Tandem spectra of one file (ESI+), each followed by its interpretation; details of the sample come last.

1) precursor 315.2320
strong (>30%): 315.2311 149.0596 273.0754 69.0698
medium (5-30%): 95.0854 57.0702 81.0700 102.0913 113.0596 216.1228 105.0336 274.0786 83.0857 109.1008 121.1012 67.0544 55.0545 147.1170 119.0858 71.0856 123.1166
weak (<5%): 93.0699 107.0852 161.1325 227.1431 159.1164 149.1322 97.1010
Composition C21H31O2+; not identified further. This scan alone may not settle the call. Retention 0.2 min.
Candidates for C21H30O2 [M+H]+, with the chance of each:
- 0.17 Cannabichromene, CCCCCc1cc(O)c2c(c1)OC(C)(CCC=C(C)C)C=C2
- 0.83 other

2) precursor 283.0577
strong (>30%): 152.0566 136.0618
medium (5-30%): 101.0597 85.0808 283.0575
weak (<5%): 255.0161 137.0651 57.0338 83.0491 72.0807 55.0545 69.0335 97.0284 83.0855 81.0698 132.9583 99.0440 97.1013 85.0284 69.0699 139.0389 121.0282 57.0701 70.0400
Fragments with one fitting formula: 101.0597 C5H9O2+. Formula: undetermined. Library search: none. Retention 0.3 min.

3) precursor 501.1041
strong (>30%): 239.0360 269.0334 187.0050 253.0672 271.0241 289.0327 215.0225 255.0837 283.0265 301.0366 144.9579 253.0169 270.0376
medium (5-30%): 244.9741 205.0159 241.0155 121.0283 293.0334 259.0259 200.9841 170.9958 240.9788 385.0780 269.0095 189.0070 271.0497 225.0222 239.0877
Formula: undetermined. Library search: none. Retention 0.5 min.

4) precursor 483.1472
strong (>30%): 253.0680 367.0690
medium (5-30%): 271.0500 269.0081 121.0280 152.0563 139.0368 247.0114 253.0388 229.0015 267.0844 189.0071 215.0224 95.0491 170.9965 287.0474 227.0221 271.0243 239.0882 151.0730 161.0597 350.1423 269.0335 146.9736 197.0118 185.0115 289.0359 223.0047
Fragments with one fitting formula: 95.0491 C6H7O+. Formula: undetermined. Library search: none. Retention 0.5 min.

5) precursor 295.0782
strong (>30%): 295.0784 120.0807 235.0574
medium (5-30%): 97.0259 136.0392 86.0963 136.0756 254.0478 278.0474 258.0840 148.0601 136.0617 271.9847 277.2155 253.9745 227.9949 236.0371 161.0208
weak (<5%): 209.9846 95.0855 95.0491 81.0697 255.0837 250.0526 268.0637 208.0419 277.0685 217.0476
Mass differences fit C2H4O2 to 235.0574. Candidate ion formulas, none certain: C10H11N6O5+, score 0.87. The first would be C10H10N6O5 as [M+H]+. Under C10H11N6O5+: assigned ions: 235.0574 C8H7N6O3+, 136.0392 C7H6NO2+. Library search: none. Retention 0.5 min.

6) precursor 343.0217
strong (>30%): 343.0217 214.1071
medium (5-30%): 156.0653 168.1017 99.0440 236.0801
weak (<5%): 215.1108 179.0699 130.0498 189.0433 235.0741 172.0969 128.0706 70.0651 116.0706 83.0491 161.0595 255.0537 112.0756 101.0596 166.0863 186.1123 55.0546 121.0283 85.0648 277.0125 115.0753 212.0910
Tentative composition C12H14Cl2N2NaO4+. Another ion of the same compound would help confirm this. Retention 0.6 min.

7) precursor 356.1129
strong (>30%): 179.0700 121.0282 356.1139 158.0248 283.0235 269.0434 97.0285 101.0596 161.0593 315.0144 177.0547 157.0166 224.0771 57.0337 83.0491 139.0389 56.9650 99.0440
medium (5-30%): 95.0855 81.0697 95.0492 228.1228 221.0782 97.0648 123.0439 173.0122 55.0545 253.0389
Fragments with one fitting formula: 139.0389 C7H7O3+, 101.0596 C5H9O2+, 99.0440 C5H7O2+, 97.0285 C5H5O2+, 95.0855 C7H11+, 83.0491 C5H7O+, 81.0697 C6H9+, 57.0337 C3H5O+. Formula: undetermined. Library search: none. Retention 0.7 min.

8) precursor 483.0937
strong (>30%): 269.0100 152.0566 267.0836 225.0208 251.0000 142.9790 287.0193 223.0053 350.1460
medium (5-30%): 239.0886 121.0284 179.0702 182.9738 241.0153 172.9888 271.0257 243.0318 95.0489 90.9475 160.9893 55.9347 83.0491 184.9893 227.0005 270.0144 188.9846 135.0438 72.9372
Fragments with one fitting formula: 95.0489 C6H7O+, 83.0491 C5H7O+. Formula: undetermined. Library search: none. Retention 0.7 min.

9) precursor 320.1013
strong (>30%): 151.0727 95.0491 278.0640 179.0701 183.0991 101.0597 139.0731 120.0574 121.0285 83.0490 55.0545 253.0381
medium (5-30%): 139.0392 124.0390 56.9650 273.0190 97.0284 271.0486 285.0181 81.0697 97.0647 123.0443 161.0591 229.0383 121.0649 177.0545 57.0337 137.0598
Mass differences fit C3H9NO2 to 229.0383. Fragments with one fitting formula: 139.0392 C7H7O3+, 124.0390 C6H6NO2+, 101.0597 C5H9O2+, 97.0284 C5H5O2+, 95.0491 C6H7O+, 83.0490 C5H7O+, 81.0697 C6H9+, 55.0545 C4H7+. Formula: undetermined. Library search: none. Retention 0.7 min.

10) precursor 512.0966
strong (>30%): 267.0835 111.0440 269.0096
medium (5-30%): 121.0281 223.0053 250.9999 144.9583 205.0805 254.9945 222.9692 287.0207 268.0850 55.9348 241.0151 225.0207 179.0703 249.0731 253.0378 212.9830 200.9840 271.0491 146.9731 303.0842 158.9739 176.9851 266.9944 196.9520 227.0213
Fragments with one fitting formula: 111.0440 C6H7O2+. Candidate ion formulas, none certain: C20H22N3O11S+, score 0.08. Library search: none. Retention 0.9 min.

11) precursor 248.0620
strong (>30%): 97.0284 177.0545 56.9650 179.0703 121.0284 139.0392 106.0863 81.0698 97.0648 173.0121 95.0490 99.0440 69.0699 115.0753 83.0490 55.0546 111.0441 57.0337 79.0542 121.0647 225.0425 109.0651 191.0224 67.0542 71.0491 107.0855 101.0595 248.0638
Fragments with one fitting formula: 101.0595 C5H9O2+. Formula: undetermined. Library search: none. Retention 1.0 min.

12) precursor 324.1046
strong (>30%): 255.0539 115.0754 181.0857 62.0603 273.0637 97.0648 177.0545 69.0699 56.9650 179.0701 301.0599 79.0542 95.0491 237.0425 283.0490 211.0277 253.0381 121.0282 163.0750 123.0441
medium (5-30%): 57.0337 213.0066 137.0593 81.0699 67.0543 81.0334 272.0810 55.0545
Tentative composition C13H19NNaO7+. Another ion of the same compound would help confirm this. Retention 1.0 min.

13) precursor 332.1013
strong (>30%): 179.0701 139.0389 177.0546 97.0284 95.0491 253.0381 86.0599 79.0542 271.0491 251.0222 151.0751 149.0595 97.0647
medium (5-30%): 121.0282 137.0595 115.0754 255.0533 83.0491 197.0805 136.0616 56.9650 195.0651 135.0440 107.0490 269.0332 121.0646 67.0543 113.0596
Fragments with one fitting formula: 139.0389 C7H7O3+, 115.0754 C6H11O2+, 97.0647 C6H9O+, 97.0284 C5H5O2+, 95.0491 C6H7O+, 86.0599 C4H8NO+, 83.0491 C5H7O+, 79.0542 C6H7+. Candidate ion formulas, none certain: C10H24NO7P2+, score 0.39; C11H18N5O5S+, score 0.08. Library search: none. Retention 1.1 min.

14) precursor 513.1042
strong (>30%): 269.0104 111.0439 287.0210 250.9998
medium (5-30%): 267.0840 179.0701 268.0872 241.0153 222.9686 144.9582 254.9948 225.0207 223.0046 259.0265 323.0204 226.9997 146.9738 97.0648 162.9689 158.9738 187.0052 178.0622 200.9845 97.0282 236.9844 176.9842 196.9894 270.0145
Fragments with one fitting formula: 111.0439 C6H7O2+, 97.0648 C6H9O+, 97.0282 C5H5O2+. Formula: undetermined. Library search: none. Retention 1.1 min.

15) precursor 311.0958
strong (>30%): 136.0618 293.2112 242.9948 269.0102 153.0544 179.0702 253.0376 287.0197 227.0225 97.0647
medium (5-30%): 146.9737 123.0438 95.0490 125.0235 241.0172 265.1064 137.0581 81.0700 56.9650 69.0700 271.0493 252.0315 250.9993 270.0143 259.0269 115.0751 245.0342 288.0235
Fragments with one fitting formula: 153.0544 C8H9O3+, 136.0618 C5H6N5+, 125.0235 C6H5O3+, 123.0438 C7H7O2+, 97.0647 C6H9O+, 95.0490 C6H7O+, 81.0700 C6H9+, 69.0700 C5H9+. Often a marker: 136.0618 (protonated adenine); isomers are possible. Formula: undetermined. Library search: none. Retention 1.2 min.

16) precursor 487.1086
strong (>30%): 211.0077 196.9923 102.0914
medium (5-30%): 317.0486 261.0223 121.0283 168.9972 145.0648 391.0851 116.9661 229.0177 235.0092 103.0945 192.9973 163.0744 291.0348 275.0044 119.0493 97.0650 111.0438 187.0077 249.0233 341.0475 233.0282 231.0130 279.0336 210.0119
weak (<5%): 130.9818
Fragments with one fitting formula: 111.0438 C6H7O2+, 102.0914 C5H12NO+, 97.0650 C6H9O+. Candidate ion formulas, none certain: C21H19N4O10+, score 0.14. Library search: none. Retention 1.2 min.

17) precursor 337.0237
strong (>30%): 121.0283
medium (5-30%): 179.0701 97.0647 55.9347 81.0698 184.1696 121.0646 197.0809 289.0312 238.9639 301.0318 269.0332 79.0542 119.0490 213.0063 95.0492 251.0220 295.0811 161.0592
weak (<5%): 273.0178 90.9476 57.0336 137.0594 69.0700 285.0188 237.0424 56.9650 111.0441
Fragments with one fitting formula: 121.0646 C8H9O+, 97.0647 C6H9O+, 95.0492 C6H7O+, 81.0698 C6H9+, 79.0542 C6H7+. Formula: undetermined. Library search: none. Retention 1.5 min.

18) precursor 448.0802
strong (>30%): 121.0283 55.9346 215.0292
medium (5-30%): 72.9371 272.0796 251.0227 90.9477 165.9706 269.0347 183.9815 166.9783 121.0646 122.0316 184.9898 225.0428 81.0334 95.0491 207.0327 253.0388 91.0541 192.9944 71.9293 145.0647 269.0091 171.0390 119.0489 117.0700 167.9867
Fragments with one fitting formula: 121.0646 C8H9O+, 117.0700 C9H9+, 95.0491 C6H7O+, 91.0541 C7H7+, 81.0334 C5H5O+. Formula: undetermined. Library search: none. Retention 1.5 min.

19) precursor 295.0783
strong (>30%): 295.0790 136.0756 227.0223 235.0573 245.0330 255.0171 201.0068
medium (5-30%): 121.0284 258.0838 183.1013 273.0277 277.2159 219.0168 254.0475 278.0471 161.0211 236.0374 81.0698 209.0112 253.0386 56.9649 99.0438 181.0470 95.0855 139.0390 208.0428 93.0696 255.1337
Mass differences fit C2H4O2 to 235.0573. Composition C12H16NaO7+; not identified further. This scan alone may not settle the call. Some main peaks are unassigned, so the spectrum may be mixed. Retention 1.6 min.

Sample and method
Sample origin: Alternaria
MS platform: Q Exactive
Study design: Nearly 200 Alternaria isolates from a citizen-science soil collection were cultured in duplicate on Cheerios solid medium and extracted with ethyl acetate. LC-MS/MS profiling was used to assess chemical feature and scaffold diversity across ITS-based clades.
Material: fungal culture extract
Extract: ethyl acetate
Time: 3 weeks
Method: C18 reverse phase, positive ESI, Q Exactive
Study: Chemical and Genetic Fungal Diversity
Keywords: LCMS, ALTERNARIA
Accession: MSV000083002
